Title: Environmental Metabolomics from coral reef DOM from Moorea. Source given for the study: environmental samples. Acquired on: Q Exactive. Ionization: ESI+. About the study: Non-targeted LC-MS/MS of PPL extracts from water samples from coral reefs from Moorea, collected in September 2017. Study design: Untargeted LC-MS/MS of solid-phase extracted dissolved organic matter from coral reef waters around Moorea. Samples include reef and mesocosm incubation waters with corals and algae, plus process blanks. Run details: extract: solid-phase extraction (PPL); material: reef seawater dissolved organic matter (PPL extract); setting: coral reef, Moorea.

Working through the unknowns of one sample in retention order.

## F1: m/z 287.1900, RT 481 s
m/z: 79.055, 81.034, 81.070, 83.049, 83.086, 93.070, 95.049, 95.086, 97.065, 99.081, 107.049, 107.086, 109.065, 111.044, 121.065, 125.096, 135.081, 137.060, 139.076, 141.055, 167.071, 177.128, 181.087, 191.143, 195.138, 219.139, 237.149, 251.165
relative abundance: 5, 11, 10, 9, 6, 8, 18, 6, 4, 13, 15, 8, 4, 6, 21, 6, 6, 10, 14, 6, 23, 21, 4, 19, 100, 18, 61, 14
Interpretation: Fragments with one fitting formula: 125.096 C8H13O+, 107.086 C8H11+, 99.081 C6H11O+, 95.086 C7H11+, 95.049 C6H7O+, 93.070 C7H9+, 83.086 C6H11+, 83.049 C5H7O+, 81.070 C6H9+, 81.034 C5H5O+. No formula scored well. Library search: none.

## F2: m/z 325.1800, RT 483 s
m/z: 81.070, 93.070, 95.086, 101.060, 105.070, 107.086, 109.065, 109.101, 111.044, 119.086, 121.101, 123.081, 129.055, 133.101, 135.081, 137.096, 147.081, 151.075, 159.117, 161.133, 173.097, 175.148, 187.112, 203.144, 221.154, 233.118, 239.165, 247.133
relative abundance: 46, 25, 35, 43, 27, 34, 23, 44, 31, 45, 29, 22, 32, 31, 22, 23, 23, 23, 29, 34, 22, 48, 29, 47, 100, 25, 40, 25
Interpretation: Best ion formula, uncertain: C21H25O3+. A better scan would help confirm this.
Fragment ions: 247.133 C15H19O3+ | 233.118 C14H17O3+ | 221.154 C14H21O2+ | 203.144 C14H19O+ | 187.112 C13H15O+ | 175.148 C13H19+ | 173.097 C12H13O+ | 161.133 C12H17+ | 159.117 C12H15+ | 151.075 C9H11O2+ | 147.081 C10H11O+ | 137.096 C9H13O+ | 135.081 C9H11O+ | 133.101 C10H13+ | 129.055 C6H9O3+ | 123.081 C8H11O+ | 121.101 C9H13+ | 119.086 C9H11+ | 111.044 C6H7O2+ | 109.101 C8H13+ | 109.065 C7H9O+ | 107.086 C8H11+ | 105.070 C8H9+ | 101.060 C5H9O2+ | 95.086 C7H11+ | 93.070 C7H9+ | 81.070 C6H9+

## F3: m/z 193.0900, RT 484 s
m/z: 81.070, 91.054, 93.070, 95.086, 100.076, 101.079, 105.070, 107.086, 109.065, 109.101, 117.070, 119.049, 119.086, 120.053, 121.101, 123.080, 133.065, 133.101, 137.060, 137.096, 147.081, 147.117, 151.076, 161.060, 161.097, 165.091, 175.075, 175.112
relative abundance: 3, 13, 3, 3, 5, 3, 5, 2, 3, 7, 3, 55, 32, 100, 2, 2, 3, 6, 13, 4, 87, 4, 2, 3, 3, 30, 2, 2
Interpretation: No formula scored well. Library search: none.

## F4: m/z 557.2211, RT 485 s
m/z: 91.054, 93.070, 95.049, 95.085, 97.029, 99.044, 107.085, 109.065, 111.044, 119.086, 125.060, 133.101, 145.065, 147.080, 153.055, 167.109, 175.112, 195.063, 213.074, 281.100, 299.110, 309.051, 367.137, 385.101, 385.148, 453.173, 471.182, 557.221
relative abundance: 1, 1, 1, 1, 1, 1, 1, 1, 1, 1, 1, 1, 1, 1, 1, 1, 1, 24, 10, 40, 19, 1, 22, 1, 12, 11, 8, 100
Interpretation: Likely CC(O)CC(=O)OC(C)CC(=O)OC(C)CC(=O)OC(C)CC(=O)OC(C)CC(=O)OC(C)CC(=O)O (C24H38O13, [M+Na]+). Class: Carboxylic acids and derivatives.
Fragment ions: 557.221 precursor | 453.173 C20H30NaO10+ | 385.148 C16H26NaO9+ | 367.137 C16H24NaO8+ | 299.110 C12H20NaO7+ | 281.100 C12H18NaO6+ | 213.074 C8H14NaO5+ | 195.063 C8H12NaO4+
Structure candidates for C24H38O13 [M+Na]+, most likely first: CC(O)CC(=O)OC(C)CC(=O)OC(C)CC(=O)OC(C)CC(=O)OC(C)CC(=O)OC(C)CC(=O)O (0.79) | other (0.21)

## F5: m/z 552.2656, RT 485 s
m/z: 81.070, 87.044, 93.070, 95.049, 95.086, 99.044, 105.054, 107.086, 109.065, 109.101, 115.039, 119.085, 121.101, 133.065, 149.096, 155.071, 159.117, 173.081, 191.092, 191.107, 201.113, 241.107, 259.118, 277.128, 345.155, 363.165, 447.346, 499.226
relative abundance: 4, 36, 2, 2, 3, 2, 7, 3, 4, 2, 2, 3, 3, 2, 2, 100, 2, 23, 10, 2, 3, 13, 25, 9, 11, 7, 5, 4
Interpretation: Likely CC(O)CC(=O)OC(C)CC(=O)OC(C)CC(=O)OC(C)CC(=O)OC(C)CC(=O)OC(C)CC(=O)O (C24H38O13, [M+NH4]+). Class: Carboxylic acids and derivatives.
Fragment ions: 363.165 C16H27O9+ | 345.155 C16H25O8+ | 277.128 C12H21O7+ | 259.118 C12H19O6+ | 241.107 C12H17O5+ | 191.092 C8H15O5+ | 173.081 C8H13O4+ | 155.071 C8H11O3+ | 105.054 C4H9O3+ | 87.044 C4H7O2+
Structure candidates for C24H38O13 [M+NH4]+, most likely first: CC(O)CC(=O)OC(C)CC(=O)OC(C)CC(=O)OC(C)CC(=O)OC(C)CC(=O)OC(C)CC(=O)O (0.75) | other (0.25)

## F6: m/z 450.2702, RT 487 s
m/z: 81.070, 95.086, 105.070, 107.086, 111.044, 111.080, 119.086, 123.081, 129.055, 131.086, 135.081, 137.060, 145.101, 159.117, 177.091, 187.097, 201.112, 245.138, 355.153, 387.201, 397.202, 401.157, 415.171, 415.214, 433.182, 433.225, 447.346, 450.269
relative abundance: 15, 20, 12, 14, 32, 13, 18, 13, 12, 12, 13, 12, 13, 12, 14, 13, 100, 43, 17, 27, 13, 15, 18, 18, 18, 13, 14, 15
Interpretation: Best ion formula, uncertain: C21H40NO9+.
Fragment ions: 450.269 precursor | 387.201 C19H31O8+ | 245.138 C12H21O5+ | 201.112 C10H17O4+ | 187.097 C9H15O4+ | 177.091 C11H13O2+ | 159.117 C12H15+ | 145.101 C11H13+ | 137.060 C8H9O2+ | 135.081 C9H11O+ | 131.086 C10H11+ | 129.055 C6H9O3+ | 123.081 C8H11O+ | 119.086 C9H11+ | 111.080 C7H11O+ | 111.044 C6H7O2+ | 107.086 C8H11+ | 105.070 C8H9+ | 95.086 C7H11+ | 81.070 C6H9+

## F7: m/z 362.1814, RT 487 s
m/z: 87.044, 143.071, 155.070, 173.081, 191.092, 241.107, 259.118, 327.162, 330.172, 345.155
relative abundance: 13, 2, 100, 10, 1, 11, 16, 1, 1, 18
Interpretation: Tentatively CC1CC(=O)OC(C)CC(=O)OC(C)CC(=O)OC(C)CC(=O)O1 (C16H24O8, [M+NH4]+).
Fragment ions: 345.155 C16H25O8+ | 259.118 C12H19O6+ | 241.107 C12H17O5+ | 173.081 C8H13O4+ | 155.070 C8H11O3+ | 87.044 C4H7O2+
Structure candidates for C16H24O8 [M+NH4]+, most likely first: CC1CC(=O)OC(C)CC(=O)OC(C)CC(=O)OC(C)CC(=O)O1 (0.60) | other (0.40)

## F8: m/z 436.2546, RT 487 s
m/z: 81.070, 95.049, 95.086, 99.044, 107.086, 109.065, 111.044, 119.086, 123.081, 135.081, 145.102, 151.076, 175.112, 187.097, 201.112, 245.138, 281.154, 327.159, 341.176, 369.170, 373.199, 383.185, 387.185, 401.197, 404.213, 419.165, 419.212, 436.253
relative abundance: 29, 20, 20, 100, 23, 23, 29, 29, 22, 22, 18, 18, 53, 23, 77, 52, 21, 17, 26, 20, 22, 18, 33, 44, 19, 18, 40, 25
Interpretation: Ion C20H38NO9+, likely [M+NH4]+ of C20H34O9; structure open.
Fragment ions: 436.253 precursor | 245.138 C12H21O5+ | 201.112 C10H17O4+ | 187.097 C9H15O4+ | 175.112 C12H15O+ | 151.076 C9H11O2+ | 145.102 C11H13+ | 135.081 C9H11O+ | 123.081 C8H11O+ | 119.086 C9H11+ | 111.044 C6H7O2+ | 109.065 C7H9O+ | 107.086 C8H11+ | 99.044 C5H7O2+ | 95.086 C7H11+ | 95.049 C6H7O+ | 81.070 C6H9+

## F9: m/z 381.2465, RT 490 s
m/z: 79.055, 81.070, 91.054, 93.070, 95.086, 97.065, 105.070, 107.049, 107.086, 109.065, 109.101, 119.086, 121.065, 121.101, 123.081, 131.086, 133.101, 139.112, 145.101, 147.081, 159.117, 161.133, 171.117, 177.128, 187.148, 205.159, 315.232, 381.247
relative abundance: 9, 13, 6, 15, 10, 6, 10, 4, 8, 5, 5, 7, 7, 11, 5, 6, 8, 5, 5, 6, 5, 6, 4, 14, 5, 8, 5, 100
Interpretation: Ranked ion formulas (unconfirmed): C22H37O3S+ (100% of fragment height). If C22H37O3S+: main product ions: 315.232 C21H31O2+, 205.159 C14H21O+, 187.148 C14H19+, 177.128 C12H17O+, 171.117 C13H15+, 161.133 C12H17+, 159.117 C12H15+, 147.081 C10H11O+, 145.101 C11H13+, 139.112 C9H15O+, 133.101 C10H13+, 131.086 C10H11+, 123.081 C8H11O+, 121.101 C9H13+, 121.065 C8H9O+, 119.086 C9H11+, 109.101 C8H13+, 109.065 C7H9O+, 107.086 C8H11+, 107.049 C7H7O+, 105.070 C8H9+, 97.065 C6H9O+, 95.086 C7H11+, 93.070 C7H9+, 91.054 C7H7+, 81.070 C6H9+, 79.055 C6H7+. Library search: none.

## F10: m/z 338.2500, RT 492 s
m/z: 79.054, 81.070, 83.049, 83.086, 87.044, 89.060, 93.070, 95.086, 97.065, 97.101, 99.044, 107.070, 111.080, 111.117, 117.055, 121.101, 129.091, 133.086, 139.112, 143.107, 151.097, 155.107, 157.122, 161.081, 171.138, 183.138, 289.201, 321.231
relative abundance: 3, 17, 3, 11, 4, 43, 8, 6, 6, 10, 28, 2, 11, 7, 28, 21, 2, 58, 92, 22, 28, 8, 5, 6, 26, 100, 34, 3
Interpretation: Fragments with one fitting formula: 139.112 C9H15O+, 133.086 C6H13O3+, 121.101 C9H13+, 117.055 C5H9O3+, 111.117 C8H15+, 111.080 C7H11O+, 99.044 C5H7O2+, 97.101 C7H13+, 97.065 C6H9O+, 95.086 C7H11+, 93.070 C7H9+, 89.060 C4H9O2+, 83.086 C6H11+, 81.070 C6H9+. Possible markers: 133.086 (polyethylene glycol unit), 89.060 (polyethylene glycol unit). No formula scored well. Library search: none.

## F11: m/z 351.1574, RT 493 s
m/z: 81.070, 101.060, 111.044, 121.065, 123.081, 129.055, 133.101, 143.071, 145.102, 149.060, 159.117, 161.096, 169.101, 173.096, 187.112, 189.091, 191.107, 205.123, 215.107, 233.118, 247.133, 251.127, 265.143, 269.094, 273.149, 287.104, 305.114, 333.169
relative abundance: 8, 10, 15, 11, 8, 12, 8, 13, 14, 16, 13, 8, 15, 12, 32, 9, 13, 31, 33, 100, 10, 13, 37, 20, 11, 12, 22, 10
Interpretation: Best ion formula, uncertain: C20H24NaO4+. This ion alone may not settle the call.
Fragment ions: 305.114 C18H18NaO3+ | 273.149 C17H21O3+ | 265.143 C15H21O4+ | 247.133 C15H19O3+ | 233.118 C14H17O3+ | 215.107 C14H15O2+ | 205.123 C13H17O2+ | 191.107 C12H15O2+ | 189.091 C12H13O2+ | 187.112 C13H15O+ | 173.096 C12H13O+ | 169.101 C13H13+ | 161.096 C11H13O+ | 159.117 C12H15+ | 149.060 C9H9O2+ | 145.102 C11H13+ | 143.071 C7H11O3+ | 133.101 C10H13+ | 129.055 C6H9O3+ | 123.081 C8H11O+ | 121.065 C8H9O+ | 111.044 C6H7O2+ | 101.060 C5H9O2+ | 81.070 C6H9+

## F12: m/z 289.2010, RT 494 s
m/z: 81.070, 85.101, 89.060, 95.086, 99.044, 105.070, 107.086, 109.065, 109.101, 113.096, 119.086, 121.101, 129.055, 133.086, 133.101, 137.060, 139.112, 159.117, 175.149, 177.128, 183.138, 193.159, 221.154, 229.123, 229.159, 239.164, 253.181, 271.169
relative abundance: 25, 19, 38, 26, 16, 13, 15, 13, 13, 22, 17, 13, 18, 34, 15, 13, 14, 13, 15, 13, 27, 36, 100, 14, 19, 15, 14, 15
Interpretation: Ion C15H29O5+, likely [M+H]+ of C15H28O5; structure open.
Fragment ions: 253.181 C15H25O3+ | 239.164 C14H23O3+ | 221.154 C14H21O2+ | 193.159 C13H21O+ | 183.138 C11H19O2+ | 177.128 C12H17O+ | 175.149 C13H19+ | 159.117 C12H15+ | 139.112 C9H15O+ | 137.060 C8H9O2+ | 133.101 C10H13+ | 133.086 C6H13O3+ | 129.055 C6H9O3+ | 121.101 C9H13+ | 119.086 C9H11+ | 113.096 C7H13O+ | 109.101 C8H13+ | 109.065 C7H9O+ | 107.086 C8H11+ | 105.070 C8H9+ | 99.044 C5H7O2+ | 95.086 C7H11+ | 89.060 C4H9O2+ | 85.101 C6H13+ | 81.070 C6H9+

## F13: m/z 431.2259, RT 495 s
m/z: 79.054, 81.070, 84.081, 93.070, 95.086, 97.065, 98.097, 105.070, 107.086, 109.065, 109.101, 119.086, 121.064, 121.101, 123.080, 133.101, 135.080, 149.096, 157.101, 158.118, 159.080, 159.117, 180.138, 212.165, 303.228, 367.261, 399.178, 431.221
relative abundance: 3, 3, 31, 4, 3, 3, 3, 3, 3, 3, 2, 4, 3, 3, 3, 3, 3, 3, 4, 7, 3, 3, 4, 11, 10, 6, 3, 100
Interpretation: Fragments with one fitting formula: 159.117 C12H15+, 158.118 C8H16NO2+, 157.101 C12H13+, 149.096 C10H13O+, 135.080 C9H11O+, 133.101 C10H13+, 121.101 C9H13+, 119.086 C9H11+, 109.101 C8H13+, 109.065 C7H9O+, 107.086 C8H11+, 105.070 C8H9+, 98.097 C6H12N+, 97.065 C6H9O+, 95.086 C7H11+, 93.070 C7H9+, 84.081 C5H10N+, 81.070 C6H9+, 79.054 C6H7+. Possible markers: 84.081 (lysine or pipecolate immonium). No formula scored well. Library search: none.

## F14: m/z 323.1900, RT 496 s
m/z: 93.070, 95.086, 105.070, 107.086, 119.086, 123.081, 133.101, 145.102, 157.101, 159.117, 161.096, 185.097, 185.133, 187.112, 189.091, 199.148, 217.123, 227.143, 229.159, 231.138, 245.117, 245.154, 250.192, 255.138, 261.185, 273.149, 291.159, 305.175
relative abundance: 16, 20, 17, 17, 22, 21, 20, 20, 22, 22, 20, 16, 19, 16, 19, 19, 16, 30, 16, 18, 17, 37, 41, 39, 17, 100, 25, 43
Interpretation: Fragments with one fitting formula: 159.117 C12H15+, 157.101 C12H13+, 145.102 C11H13+, 133.101 C10H13+, 123.081 C8H11O+, 119.086 C9H11+, 107.086 C8H11+, 105.070 C8H9+, 95.086 C7H11+, 93.070 C7H9+. No formula scored well. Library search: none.

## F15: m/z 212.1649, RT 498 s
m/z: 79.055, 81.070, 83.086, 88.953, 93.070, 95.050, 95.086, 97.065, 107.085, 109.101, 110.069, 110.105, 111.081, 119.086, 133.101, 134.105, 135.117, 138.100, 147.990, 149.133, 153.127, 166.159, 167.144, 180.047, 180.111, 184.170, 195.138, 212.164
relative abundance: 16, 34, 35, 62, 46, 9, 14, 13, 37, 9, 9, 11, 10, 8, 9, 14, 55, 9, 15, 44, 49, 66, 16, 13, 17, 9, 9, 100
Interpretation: Ion formula C12H22NO2+; adduct and structure open. A better scan would help confirm this.
Fragment ions: 212.164 precursor | 195.138 C12H19O2+ | 184.170 C11H22NO+ | 167.144 C11H19O+ | 166.159 C11H20N+ | 153.127 C10H17O+ | 149.133 C11H17+ | 135.117 C10H15+ | 133.101 C10H13+ | 119.086 C9H11+ | 111.081 C7H11O+ | 109.101 C8H13+ | 107.085 C8H11+ | 97.065 C6H9O+ | 95.086 C7H11+ | 95.050 C6H7O+ | 93.070 C7H9+ | 83.086 C6H11+ | 81.070 C6H9+ | 79.055 C6H7+

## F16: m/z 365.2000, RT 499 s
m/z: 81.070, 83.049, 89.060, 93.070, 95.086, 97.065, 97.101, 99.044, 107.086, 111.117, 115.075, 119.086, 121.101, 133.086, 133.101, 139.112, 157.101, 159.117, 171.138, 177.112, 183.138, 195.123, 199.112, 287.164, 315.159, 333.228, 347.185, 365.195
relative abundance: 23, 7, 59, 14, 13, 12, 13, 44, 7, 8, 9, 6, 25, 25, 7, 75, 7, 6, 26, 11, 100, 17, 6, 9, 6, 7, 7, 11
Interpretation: Fragments with one fitting formula: 171.138 C10H19O2+, 159.117 C12H15+, 157.101 C12H13+, 139.112 C9H15O+, 133.101 C10H13+, 133.086 C6H13O3+, 121.101 C9H13+, 119.086 C9H11+, 115.075 C6H11O2+, 111.117 C8H15+, 107.086 C8H11+, 99.044 C5H7O2+, 97.101 C7H13+, 97.065 C6H9O+, 95.086 C7H11+, 93.070 C7H9+, 89.060 C4H9O2+, 83.049 C5H7O+, 81.070 C6H9+. Possible markers: 133.086 (polyethylene glycol unit), 89.060 (polyethylene glycol unit). Ranked ion formulas (unconfirmed): C17H33O6S+ (97% of fragment height). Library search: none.

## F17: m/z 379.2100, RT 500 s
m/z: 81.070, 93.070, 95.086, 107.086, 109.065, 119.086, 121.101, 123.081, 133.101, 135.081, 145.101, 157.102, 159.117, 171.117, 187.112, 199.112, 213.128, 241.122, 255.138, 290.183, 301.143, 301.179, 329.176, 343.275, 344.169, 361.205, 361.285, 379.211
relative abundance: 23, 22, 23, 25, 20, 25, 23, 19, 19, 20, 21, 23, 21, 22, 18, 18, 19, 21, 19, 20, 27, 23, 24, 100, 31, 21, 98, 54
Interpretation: Fragments with one fitting formula: 171.117 C13H15+, 157.102 C12H13+, 145.101 C11H13+, 135.081 C9H11O+, 133.101 C10H13+, 123.081 C8H11O+, 121.101 C9H13+, 119.086 C9H11+, 109.065 C7H9O+, 107.086 C8H11+, 95.086 C7H11+, 93.070 C7H9+, 81.070 C6H9+. No formula scored well. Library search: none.

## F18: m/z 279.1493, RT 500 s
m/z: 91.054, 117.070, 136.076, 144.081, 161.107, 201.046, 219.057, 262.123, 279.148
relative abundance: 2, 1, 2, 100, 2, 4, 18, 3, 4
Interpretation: Tentatively N-[2-(1H-indol-3-yl)ethyl]-2-phenylacetamide, O=C(Cc1ccccc1)NCCc1c[nH]c2ccccc12 (C18H18N2O, [M+H]+).
Fragment ions: 279.148 precursor | 144.081 C10H10N+
Structure candidates for C18H18N2O [M+H]+, most likely first: N-[2-(1H-indol-3-yl)ethyl]-2-phenylacetamide, O=C(Cc1ccccc1)NCCc1c[nH]c2ccccc12 (0.65) | other (0.35)

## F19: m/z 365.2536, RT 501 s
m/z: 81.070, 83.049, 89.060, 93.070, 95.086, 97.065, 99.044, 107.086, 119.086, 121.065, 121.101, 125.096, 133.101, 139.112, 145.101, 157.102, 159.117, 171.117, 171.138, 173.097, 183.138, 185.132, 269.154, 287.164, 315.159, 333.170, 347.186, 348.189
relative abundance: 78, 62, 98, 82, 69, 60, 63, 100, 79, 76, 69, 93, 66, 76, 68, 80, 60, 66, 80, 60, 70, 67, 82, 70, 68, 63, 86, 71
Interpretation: Ion C18H37O7+, likely [M+H]+ of C18H36O7; structure open. A better scan would help confirm this.
Fragment ions: 185.132 C14H17+ | 183.138 C11H19O2+ | 173.097 C12H13O+ | 171.138 C10H19O2+ | 171.117 C13H15+ | 159.117 C12H15+ | 157.102 C12H13+ | 145.101 C11H13+ | 139.112 C9H15O+ | 133.101 C10H13+ | 125.096 C8H13O+ | 121.101 C9H13+ | 121.065 C8H9O+ | 119.086 C9H11+ | 107.086 C8H11+ | 99.044 C5H7O2+ | 97.065 C6H9O+ | 95.086 C7H11+ | 93.070 C7H9+ | 89.060 C4H9O2+ | 83.049 C5H7O+ | 81.070 C6H9+
